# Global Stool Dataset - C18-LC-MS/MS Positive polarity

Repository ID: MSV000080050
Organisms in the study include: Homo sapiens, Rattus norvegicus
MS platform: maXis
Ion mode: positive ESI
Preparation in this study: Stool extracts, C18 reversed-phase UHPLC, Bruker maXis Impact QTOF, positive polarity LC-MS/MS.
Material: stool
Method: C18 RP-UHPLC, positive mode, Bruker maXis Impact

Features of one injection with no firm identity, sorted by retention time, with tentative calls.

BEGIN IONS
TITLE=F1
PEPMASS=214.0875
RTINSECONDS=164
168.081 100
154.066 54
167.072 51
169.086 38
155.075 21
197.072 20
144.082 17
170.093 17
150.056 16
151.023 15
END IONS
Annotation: Composition C13H12NO2+; not identified further. A better scan would help confirm this.

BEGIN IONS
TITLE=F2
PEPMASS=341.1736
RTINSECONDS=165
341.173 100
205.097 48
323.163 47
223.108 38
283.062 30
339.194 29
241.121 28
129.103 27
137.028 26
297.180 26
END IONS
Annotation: Best ion formula, uncertain: C16H25N2O6+. A better scan would help confirm this.

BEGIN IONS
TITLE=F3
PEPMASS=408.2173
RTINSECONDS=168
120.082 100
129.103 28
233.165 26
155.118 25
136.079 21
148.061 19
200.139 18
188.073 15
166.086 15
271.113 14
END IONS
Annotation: Low-mass fragments fit 129.103 C6H13N2O+, 120.082 C8H10N+. No formula scored well. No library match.

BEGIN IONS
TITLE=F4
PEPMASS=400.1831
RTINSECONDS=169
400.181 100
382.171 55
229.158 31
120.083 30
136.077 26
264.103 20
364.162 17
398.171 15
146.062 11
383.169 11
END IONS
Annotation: Neutral losses: H2O to 382.171, 2 H2O to 364.162. Formula candidates: C22H24F2N3O2+, score 0.49. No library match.

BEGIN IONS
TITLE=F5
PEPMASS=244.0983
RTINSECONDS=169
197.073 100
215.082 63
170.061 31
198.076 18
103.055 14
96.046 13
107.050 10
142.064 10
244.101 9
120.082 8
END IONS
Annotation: Reads as metal adduct ion.

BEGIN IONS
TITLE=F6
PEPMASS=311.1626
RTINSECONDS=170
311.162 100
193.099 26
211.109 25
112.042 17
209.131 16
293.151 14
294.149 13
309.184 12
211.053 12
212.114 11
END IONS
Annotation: Neutral losses: H2O to 293.151. No formula scored well. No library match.

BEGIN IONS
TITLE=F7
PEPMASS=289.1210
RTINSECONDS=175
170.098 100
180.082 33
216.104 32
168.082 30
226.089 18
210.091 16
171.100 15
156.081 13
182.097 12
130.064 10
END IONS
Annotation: Formula candidates: C12H21N2O4S+, score 0.75. Top candidate: [M+H]+ of C12H20N2O4S. Assuming C12H21N2O4S+: peaks explained: 226.089 C11H16NO2S+, 216.104 C10H18NO2S+, 180.082 C10H14NS+, 170.098 C9H16NS+, 156.081 C11H10N+, 130.064 C9H8N+. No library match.

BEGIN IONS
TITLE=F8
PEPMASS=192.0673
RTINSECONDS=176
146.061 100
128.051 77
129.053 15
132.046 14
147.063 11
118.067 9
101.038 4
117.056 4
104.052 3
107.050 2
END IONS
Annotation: Neutral losses: CH2O2 to 146.061, C2H4O2 to 132.046, CH2O2 + H2O to 128.051. No formula scored well. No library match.

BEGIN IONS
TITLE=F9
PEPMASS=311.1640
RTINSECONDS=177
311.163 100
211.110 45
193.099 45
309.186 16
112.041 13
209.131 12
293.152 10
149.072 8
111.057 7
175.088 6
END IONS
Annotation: Neutral losses: H2O to 293.152. No formula scored well. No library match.

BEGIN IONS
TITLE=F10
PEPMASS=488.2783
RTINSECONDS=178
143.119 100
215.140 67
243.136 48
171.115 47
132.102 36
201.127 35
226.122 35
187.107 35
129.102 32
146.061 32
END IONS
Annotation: Low-mass fragments fit 143.119 C7H15N2O+. Formula candidates: C23H42N3O6S+, score 0.15. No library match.

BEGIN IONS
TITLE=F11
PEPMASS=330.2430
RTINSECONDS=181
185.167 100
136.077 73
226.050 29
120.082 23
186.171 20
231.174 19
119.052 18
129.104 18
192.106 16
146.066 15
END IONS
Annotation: Best ion formula, uncertain: C21H32NO2+. Much of the strong signal is not assigned to this ion.

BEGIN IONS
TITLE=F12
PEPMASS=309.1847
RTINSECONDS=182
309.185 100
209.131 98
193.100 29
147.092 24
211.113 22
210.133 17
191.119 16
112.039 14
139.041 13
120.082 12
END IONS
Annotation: Low-mass fragments fit 120.082 C8H10N+. Formula candidates: C13H29N2O4S+, score 0.09. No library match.

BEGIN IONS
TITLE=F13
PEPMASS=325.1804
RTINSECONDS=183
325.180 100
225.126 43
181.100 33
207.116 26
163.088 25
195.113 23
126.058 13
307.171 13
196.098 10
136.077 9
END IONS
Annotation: Neutral losses: H2O to 307.171. No formula scored well. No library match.

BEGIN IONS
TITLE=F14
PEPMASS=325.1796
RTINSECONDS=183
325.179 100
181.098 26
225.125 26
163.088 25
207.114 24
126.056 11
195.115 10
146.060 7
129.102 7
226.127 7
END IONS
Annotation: No formula scored well. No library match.

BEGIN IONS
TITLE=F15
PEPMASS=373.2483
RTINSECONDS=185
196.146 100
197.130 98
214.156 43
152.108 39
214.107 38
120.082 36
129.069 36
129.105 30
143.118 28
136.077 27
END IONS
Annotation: Low-mass fragments fit 152.108 C9H14NO+, 143.118 C7H15N2O+, 136.077 C8H10NO+. No formula scored well. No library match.
